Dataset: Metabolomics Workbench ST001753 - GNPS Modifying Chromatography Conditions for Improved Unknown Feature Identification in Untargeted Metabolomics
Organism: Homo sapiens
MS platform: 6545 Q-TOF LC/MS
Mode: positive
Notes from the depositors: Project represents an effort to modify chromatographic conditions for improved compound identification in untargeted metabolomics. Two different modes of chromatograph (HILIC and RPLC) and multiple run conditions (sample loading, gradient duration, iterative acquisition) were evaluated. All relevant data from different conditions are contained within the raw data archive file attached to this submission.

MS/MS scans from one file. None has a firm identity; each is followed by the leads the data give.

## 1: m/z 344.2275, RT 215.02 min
89.059/1.00 <C4H9O2+>
45.034/0.77 <C2H5O+>
45.045/0.69
133.085/0.52 <C6H13O3+>
238.180/0.26
327.199/0.20 <C14H31O8+>
283.205/0.19
59.059/0.18
227.211/0.17
58.065/0.17
109.102/0.12 <C8H13+>
87.042/0.10
73.065/0.09 <C4H9O+>
210.178/0.09
60.062/0.09
106.085/0.08
134.087/0.07
255.209/0.06
283.175/0.06 <C12H27O7+>
71.083/0.06
220.169/0.05
112.100/0.04
269.104/0.04
239.175/0.03
89.095/0.03
Annotation: [M+NH4]+ of C14H30O8; best candidate, uncertain: heptaethylene glycol, OCCOCCOCCOCCOCCOCCOCCO. The call may need more than this one scan.
Possible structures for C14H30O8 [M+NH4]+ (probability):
- heptaethylene glycol, OCCOCCOCCOCCOCCOCCOCCO 0.55
- something else 0.45

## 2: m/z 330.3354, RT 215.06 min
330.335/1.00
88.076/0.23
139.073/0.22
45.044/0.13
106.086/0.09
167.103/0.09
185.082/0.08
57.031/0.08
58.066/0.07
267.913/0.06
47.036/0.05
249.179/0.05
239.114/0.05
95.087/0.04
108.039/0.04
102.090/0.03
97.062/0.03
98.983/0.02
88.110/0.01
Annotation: Best ion formula, uncertain: C20H44NO2+.

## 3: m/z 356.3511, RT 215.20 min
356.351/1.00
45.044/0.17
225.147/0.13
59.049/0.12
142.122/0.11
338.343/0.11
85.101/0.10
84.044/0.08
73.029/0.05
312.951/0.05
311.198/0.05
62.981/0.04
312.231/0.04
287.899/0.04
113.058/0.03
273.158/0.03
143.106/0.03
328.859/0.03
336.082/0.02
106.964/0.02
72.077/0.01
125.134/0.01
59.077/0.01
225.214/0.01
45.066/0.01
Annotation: Small ions: 85.101 C6H13+, 84.044 C4H6NO+, 73.029 C3H5O2+, 59.049 C3H7O+. Commonly read as 84.044 (glutamate or glutamine fragment), though other structures fit. No formula scored well. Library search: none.

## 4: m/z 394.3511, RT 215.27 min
89.060/1.00
195.121/0.80 <C8H19O5+>
45.034/0.71 <C2H5O+>
133.086/0.40
123.043/0.26
343.256/0.17
90.054/0.15
190.084/0.14
374.076/0.14
122.107/0.10
114.066/0.06
111.077/0.06
123.079/0.05
376.332/0.05
359.260/0.04
45.059/0.03
237.104/0.03
151.093/0.03
365.017/0.02
Annotation: Best ion formula, uncertain: C21H48NO5+. The call may need more than this one scan.

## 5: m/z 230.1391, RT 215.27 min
230.138/1.00 <C12H16N5+ precursor>
124.087/0.26 <C6H10N3+>
148.088/0.17
82.066/0.06 <C5H8N+>
107.060/0.05 <C6H7N2+>
42.034/0.05 <C2H4N+>
62.061/0.04
213.068/0.03
58.067/0.03
149.085/0.02
189.110/0.02
66.034/0.02 <C4H4N+>
172.088/0.01
147.085/0.01
Annotation: Best ion formula, uncertain: C12H16N5+. The call may need more than this one scan.

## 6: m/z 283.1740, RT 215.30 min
45.034/1.00 <C2H5O+>
89.061/0.94 <C4H9O2+>
177.086/0.18
238.216/0.09
99.101/0.06
40.963/0.05
43.054/0.05 <C3H7+>
97.066/0.05
69.044/0.04
123.077/0.04
125.020/0.04
266.026/0.03
89.092/0.03
223.173/0.02
133.084/0.02
Annotation: [M+H]+ of C12H26O7; best candidate, uncertain: Hexaethylene glycol, OCCOCCOCCOCCOCCOCCO. Another ion of the same compound would help confirm this.

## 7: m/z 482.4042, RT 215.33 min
89.060/1.00
177.112/0.70
283.172/0.59
133.087/0.36
381.097/0.16
45.045/0.15
438.377/0.14
441.797/0.12
147.994/0.12
195.119/0.11
45.033/0.10 <C2H5O+>
240.234/0.10
46.036/0.09
386.314/0.08
69.044/0.07
101.059/0.06 <C5H9O2+>
447.421/0.05
347.200/0.05
89.895/0.04
239.143/0.04
284.171/0.03
Annotation: Best ion formula, uncertain: C25H56NO7+. The call may need more than this one scan.
Possible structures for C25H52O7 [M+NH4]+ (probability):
- CCCCCCCCCCCCCOCCOCCOCCOCCOCCOCCO 0.16
- CCCCCCCCCCCC(C)OCCOCCOCCOCCOCCOCCO (in silico) 0.03
- something else 0.81

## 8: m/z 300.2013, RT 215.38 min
45.035/1.00
89.060/0.92 <C4H9O2+>
133.086/0.28 <C6H13O3+>
125.097/0.14
81.069/0.09 <C6H9+>
115.055/0.09 <C9H7+>
138.132/0.07
283.260/0.07
282.262/0.06
191.175/0.05
107.084/0.05 <C8H11+>
238.175/0.05
128.104/0.04
91.076/0.03
62.060/0.03
239.150/0.03
247.135/0.03
210.183/0.03
93.069/0.03
265.245/0.03
Annotation: Ion formula C12H30NO7+; adduct and structure open.

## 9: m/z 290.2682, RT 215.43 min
290.269/1.00 <C16H36NO3+ precursor>
242.242/0.64
219.175/0.33
58.066/0.28 <C3H8N+>
71.085/0.24 <C5H11+>
122.080/0.19 <C4H12NO3+>
228.233/0.17 <C14H30NO+>
272.257/0.17 <C16H34NO2+>
46.036/0.16
100.112/0.16 <C6H14N+>
60.045/0.12 <C2H6NO+>
74.060/0.07 <C3H8NO+>
242.750/0.07
246.244/0.06
56.049/0.06 <C3H6N+>
86.059/0.05 <C4H8NO+>
216.976/0.05
44.050/0.04 <C2H6N+>
152.074/0.03
121.094/0.03
242.297/0.01
Annotation: Best ion formula, uncertain: C16H36NO3+.

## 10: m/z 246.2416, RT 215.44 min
246.241/1.00 <C14H32NO2+ precursor>
88.075/0.17
123.066/0.11
157.089/0.08
42.033/0.07
228.234/0.05
81.069/0.04 <C6H9+>
124.087/0.02
88.110/0.01
Annotation: Best ion formula, uncertain: C14H32NO2+. The call may need more than this one scan.

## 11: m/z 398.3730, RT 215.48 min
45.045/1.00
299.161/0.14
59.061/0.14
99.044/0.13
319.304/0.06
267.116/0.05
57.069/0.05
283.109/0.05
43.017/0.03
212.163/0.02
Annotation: Formula candidates: C23H48N3O2+, score 0.55. Top candidate: [M+H]+ of C23H47N3O2. Under C23H48N3O2+: assigned ions: 99.044 C5H7O2+, 59.061 C2H7N2+, 57.069 C4H9+. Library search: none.

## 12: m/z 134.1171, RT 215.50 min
86.096/1.00 <C5H12N+>
58.067/0.24
134.114/0.21
64.927/0.18
44.050/0.16 <C2H6N+>
107.051/0.08
105.954/0.06
106.053/0.06
45.034/0.06 <C2H5O+>
116.104/0.03
92.900/0.02
Annotation: Best ion formula, uncertain: C6H16NO2+. The call may need more than this one scan.

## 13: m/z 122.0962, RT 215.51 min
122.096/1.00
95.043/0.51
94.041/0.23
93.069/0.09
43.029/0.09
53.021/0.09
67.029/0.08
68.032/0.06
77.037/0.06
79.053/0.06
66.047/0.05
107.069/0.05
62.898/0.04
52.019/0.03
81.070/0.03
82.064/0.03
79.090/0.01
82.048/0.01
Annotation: Ion formula C8H12N+; adduct and structure open.

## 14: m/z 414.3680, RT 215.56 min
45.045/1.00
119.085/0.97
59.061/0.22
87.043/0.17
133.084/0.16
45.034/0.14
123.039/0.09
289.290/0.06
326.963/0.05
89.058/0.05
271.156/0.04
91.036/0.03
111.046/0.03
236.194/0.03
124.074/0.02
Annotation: Formula candidates: C23H48N3O3+, score 0.61. Top candidate: [M+H]+ of C23H47N3O3. Under C23H48N3O3+: fragment formulas: 289.290 C21H37+, 119.085 C9H11+, 87.043 C4H7O2+, 59.061 C2H7N2+, 45.034 C2H5O+. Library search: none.

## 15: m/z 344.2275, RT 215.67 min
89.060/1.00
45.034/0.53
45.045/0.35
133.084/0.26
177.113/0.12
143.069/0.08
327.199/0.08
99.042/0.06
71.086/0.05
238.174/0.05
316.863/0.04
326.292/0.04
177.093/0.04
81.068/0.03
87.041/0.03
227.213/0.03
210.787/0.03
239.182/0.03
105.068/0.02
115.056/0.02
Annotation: Small ions: 89.060 C4H9O2+, 71.086 C5H11+, 45.034 C2H5O+. Commonly read as 89.060 (polyethylene glycol unit), though other structures fit. No formula scored well. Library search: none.
